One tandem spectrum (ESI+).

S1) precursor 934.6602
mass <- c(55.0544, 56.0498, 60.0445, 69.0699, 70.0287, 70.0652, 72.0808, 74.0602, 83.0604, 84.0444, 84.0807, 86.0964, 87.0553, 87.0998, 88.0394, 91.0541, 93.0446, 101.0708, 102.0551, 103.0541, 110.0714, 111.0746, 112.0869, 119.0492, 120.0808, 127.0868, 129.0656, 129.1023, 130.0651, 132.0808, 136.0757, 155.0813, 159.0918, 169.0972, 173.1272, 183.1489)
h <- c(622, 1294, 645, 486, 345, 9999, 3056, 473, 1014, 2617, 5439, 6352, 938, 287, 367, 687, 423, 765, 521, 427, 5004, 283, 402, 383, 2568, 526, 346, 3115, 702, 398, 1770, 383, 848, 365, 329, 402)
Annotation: Fragments with one fitting formula: 129.1023 C6H13N2O+, 120.0808 C8H10N+, 110.0714 C5H8N3+, 86.0964 C5H12N+, 84.0807 C5H10N+, 84.0444 C4H6NO+, 72.0808 C4H10N+, 70.0652 C4H8N+. Possible markers: 120.0808 (phenylalanine immonium), 110.0714 (histidine immonium), 86.0964 (leucine or isoleucine immonium). Formula: undetermined. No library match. Eluted at 4.9 min.

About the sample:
Sample origin: Mus musculus
Mass spectrometer: Q Exactive
This injection: material: cecum; extract: 70% methanol
Title: BAAT knockout mouse metabolome
Tags: Mouse, bile acid, BAAT
